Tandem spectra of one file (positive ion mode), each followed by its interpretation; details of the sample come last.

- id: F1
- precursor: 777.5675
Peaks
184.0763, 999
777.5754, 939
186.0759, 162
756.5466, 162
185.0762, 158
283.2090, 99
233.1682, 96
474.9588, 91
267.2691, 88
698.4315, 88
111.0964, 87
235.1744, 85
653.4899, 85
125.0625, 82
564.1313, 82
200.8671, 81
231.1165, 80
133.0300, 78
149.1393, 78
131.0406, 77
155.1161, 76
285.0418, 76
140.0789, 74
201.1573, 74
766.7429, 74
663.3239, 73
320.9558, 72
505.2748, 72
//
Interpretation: No confident match or formula. Observed at 599 s.

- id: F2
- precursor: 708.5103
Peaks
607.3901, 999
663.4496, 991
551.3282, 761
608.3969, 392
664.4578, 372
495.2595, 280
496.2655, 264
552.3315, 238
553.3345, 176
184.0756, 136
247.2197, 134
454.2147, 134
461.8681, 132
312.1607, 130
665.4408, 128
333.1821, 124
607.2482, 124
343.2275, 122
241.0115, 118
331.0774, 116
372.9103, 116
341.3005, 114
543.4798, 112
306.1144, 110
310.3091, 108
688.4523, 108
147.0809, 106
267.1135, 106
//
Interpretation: Tentative composition C49H67NNaO+. This scan alone may not settle the call. Observed at 602 s.
Assigned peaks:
147.0809 C10H11O+
310.3091 C20H40NO+
454.2147 C31H29NNaO+
551.3282 C39H44NaO+
607.3901 C43H52NaO+
608.3969 C43H53NaO+•
663.4496 C47H60NaO+
664.4578 C47H61NaO+•

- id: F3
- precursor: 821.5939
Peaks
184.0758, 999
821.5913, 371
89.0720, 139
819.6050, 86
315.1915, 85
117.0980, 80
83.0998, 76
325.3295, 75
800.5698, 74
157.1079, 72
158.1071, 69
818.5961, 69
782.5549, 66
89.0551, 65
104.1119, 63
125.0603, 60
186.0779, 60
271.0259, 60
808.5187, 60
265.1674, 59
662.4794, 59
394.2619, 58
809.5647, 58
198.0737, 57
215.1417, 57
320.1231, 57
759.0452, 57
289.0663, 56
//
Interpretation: No confident match or formula. Observed at 600 s.

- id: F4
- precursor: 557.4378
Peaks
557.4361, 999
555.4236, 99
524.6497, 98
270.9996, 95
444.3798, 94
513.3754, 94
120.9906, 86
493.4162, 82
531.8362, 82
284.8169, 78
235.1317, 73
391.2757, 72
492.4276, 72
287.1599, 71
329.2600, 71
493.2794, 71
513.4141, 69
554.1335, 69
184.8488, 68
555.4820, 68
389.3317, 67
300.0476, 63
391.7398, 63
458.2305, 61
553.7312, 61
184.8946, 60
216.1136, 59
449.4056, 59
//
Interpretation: Tentative composition C30H62NaO7+. Another ion of the same compound would help confirm this. Observed at 611 s.

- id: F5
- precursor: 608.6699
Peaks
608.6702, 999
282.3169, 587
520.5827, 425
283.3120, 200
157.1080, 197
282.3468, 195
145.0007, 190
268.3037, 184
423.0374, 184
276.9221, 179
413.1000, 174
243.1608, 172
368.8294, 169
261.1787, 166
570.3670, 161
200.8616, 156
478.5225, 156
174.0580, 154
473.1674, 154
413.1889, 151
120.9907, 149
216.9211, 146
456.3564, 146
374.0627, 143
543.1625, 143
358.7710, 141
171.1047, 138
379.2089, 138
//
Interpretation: Tentative composition C41H86NO+. Some main peaks are unassigned, so the spectrum may be mixed. Observed at 737 s.

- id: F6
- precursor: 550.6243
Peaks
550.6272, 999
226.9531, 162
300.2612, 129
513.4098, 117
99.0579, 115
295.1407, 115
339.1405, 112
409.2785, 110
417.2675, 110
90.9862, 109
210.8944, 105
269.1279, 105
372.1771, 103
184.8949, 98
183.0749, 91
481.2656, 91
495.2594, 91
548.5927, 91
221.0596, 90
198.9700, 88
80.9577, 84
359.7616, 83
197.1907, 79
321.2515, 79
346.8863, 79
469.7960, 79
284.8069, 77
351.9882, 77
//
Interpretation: Tentative composition C38H80N+. This scan alone may not settle the call. Some main peaks are unassigned, so the spectrum may be mixed. Observed at 704 s.

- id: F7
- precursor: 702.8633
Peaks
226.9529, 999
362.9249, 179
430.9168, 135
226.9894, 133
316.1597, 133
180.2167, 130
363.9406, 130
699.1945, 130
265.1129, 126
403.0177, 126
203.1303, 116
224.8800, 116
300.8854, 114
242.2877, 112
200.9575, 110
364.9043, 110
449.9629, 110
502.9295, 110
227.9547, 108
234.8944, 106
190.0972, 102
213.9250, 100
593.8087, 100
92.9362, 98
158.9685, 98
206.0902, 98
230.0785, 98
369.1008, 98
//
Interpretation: Probably not a sample metabolite as such: salt cluster ion, C10H6O16F6Na9+. This scan alone may not settle the call. Observed at 794 s.

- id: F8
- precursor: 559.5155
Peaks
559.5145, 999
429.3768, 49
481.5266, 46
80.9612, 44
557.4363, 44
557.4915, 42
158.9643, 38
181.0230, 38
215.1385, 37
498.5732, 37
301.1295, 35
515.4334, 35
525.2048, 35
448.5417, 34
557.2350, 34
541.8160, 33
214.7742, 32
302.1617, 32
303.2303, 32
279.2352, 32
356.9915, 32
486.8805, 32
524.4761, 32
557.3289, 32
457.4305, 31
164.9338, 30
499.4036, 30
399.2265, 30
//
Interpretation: Tentative composition C34H68N2NaO2+. Another ion of the same compound would help confirm this. Observed at 649 s.

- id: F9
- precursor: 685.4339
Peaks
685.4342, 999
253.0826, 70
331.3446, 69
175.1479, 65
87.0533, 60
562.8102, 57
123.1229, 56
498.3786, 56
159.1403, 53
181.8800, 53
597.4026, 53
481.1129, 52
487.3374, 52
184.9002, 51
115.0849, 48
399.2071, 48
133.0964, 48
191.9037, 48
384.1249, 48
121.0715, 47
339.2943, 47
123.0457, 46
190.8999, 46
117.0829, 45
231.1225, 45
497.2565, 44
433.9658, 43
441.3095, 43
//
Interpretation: Composition C42H63NaO4P+; not identified further. Another ion of the same compound would help confirm this. Observed at 599 s.

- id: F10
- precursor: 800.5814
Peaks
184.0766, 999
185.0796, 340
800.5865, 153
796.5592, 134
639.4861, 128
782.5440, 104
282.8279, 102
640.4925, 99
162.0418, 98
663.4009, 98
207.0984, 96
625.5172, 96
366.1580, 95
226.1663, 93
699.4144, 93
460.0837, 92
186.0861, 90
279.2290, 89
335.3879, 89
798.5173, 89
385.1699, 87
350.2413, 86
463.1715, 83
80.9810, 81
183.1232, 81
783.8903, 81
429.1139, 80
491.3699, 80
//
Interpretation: Tentatively the lipid PC 36:3;O (C44H82NO9P, [M+H]+). Observed at 571 s.
Assigned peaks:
80.9810 HO5+
640.4925 C33H71NO8P+
782.5440 C44H79O9P+•
800.5865 precursor

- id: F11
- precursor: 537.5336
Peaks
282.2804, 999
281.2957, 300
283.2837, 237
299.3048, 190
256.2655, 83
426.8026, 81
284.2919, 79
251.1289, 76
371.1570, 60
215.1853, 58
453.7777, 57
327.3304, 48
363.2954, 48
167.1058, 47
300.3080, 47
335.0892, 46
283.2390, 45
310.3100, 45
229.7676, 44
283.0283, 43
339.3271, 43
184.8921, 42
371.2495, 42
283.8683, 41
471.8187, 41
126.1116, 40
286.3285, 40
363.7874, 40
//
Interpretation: Likely formula C34H68N2O2 ([M+H]+, ion C34H69N2O2+). Observed at 647 s.
Ranked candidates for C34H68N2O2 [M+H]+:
N-[2-(hexadecanoylamino)ethyl]hexadecanamide, CCCCCCCCCCCCCCCC(=O)NCCNC(=O)CCCCCCCCCCCCCCC: 0.32
2-hexyl-N-[2-(2-hexyldecanoylamino)ethyl]decanamide, CCCCCCCCC(CCCCCC)C(=O)NCCNC(=O)C(CCCCCC)CCCCCCCC: 0.05
other: 0.63
Assigned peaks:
167.1058 C10H15O2+
281.2957 C18H37N2+
282.2804 C18H36NO+
283.2390 C16H31N2O2+
299.3048 C18H39N2O+
310.3100 C20H40NO+
339.3271 C22H43O2+

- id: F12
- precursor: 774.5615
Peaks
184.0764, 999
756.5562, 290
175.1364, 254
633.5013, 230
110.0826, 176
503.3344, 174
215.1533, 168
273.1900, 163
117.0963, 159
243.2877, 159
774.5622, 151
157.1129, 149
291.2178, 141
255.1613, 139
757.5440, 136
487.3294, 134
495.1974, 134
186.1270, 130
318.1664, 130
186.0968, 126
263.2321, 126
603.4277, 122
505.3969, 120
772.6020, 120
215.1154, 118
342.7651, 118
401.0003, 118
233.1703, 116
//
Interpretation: Tentative composition C42H81NO9P+. Observed at 604 s.
Assigned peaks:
175.1364 C12H17N+•
186.1270 C13H16N+
255.1613 C17H21NO+•
291.2178 C15H31O5+
318.1664 C11H29NO7P+
503.3344 C23H52O9P+
633.5013 C39H70O4P+
756.5562 C42H79NO8P+
774.5622 precursor

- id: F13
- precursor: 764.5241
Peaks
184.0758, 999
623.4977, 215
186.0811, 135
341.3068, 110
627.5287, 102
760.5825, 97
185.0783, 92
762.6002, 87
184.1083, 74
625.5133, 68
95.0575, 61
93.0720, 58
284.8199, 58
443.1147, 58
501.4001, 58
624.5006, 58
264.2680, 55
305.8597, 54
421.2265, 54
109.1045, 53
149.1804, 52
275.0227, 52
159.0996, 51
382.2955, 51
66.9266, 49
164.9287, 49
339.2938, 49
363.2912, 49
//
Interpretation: Tentative composition C43H75NO8P+. Observed at 565 s.
Assigned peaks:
264.2680 C18H34N+
341.3068 C21H41O3+
363.2912 C23H39O3+
382.2955 C22H40NO4+

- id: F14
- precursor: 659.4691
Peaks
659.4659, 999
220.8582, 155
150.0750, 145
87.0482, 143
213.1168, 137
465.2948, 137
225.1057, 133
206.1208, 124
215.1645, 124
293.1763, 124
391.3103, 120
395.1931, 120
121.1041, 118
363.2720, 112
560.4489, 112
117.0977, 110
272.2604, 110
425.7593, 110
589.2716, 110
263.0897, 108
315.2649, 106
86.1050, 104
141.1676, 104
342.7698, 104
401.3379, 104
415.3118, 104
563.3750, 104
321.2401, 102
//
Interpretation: Tentative composition C34H68NaO10+. Another ion of the same compound would help confirm this. Some main peaks are unassigned, so the spectrum may be mixed. Observed at 578 s.

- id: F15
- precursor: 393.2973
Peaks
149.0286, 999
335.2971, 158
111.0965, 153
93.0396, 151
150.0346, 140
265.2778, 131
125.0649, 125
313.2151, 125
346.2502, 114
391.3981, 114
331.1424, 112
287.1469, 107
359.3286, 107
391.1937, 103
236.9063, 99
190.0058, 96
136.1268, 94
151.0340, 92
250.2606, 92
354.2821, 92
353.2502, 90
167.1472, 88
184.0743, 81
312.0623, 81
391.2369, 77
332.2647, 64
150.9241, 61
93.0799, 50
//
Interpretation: Tentative composition C22H42NaO4+. This scan alone may not settle the call. Some main peaks are unassigned, so the spectrum may be mixed. Observed at 592 s.

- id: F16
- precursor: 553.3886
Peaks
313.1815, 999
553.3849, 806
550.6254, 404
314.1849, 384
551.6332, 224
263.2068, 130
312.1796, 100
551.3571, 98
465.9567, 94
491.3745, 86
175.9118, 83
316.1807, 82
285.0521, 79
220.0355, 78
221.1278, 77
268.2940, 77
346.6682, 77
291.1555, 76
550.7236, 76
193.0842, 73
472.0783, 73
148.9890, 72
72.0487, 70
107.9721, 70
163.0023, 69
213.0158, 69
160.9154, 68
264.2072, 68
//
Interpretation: [M+Na]+ of C33H54O5; a weak lead is vitamin e succinate, Cc1c(C)c2c(c(C)c1OC(=O)CCC(=O)O)CCC(C)(CCCC(C)CCCC(C)CCCC(C)C)O2 or something close to it. This scan alone may not settle the call. Observed at 663 s.
Ranked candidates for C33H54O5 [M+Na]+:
vitamin e succinate, Cc1c(C)c2c(c(C)c1OC(=O)CCC(=O)O)CCC(C)(CCCC(C)CCCC(C)CCCC(C)C)O2: 0.55
CC(=O)Oc1c(C)c(C)c2c(c1C)CC(OC(C)=O)C(C)(CCCC(C)CCCC(C)CCCC(C)C)O2: 0.03
other: 0.42
Assigned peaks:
193.0842 C9H14NaO3+
213.0158 C10H6NaO4+
291.1555 C15H24NaO4+
313.1815 C20H25O3+
491.3745 C30H51O5+
553.3849 precursor

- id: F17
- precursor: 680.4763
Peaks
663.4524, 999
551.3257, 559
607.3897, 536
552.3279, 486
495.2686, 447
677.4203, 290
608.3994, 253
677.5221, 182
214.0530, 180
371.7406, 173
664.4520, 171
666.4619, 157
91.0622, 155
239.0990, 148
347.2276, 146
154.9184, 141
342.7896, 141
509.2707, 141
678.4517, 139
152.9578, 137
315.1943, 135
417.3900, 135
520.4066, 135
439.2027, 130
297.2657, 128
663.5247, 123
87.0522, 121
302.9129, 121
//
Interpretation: [M+NH4]+ of C42H63O4P; a weak lead is Tris(2,4-di-tert-butylphenyl)phosphate, CC(C)(C)c1ccc(OP(=O)(Oc2ccc(C(C)(C)C)cc2C(C)(C)C)Oc2ccc(C(C)(C)C)cc2C(C)(C)C)c(C(C)(C)C)c1 or something close to it. Observed at 601 s.

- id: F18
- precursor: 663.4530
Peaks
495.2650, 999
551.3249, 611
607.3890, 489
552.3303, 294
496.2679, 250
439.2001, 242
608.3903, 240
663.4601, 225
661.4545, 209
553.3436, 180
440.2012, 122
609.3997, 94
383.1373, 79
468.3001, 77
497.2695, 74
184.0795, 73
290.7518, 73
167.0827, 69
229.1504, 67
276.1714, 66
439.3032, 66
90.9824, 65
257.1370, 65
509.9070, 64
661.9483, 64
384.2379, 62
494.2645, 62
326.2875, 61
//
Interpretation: [M+H]+ of C42H63O4P, probably Tris(2,4-di-tert-butylphenyl)phosphate, CC(C)(C)c1ccc(OP(=O)(Oc2ccc(C(C)(C)C)cc2C(C)(C)C)Oc2ccc(C(C)(C)C)cc2C(C)(C)C)c(C(C)(C)C)c1. Observed at 604 s.

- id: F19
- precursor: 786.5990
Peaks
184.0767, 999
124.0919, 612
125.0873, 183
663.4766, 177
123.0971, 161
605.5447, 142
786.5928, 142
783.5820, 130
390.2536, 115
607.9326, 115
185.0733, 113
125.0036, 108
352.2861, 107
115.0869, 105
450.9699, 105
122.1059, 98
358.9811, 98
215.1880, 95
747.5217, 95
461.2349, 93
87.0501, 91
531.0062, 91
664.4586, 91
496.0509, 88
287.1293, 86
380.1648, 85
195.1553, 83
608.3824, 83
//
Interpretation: Tentative composition C44H85NO8P+. Observed at 620 s.

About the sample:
Organism or sample type: Mus musculus
Acquired on: maXis
Method: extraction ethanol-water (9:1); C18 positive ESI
Sex: female
Genotype: germ free
Health: healthy
Extract: ethanol-water (9:1)
Title: 3D Germ Free and Specific Pathogen Free Mice
Tags: mouse
MassIVE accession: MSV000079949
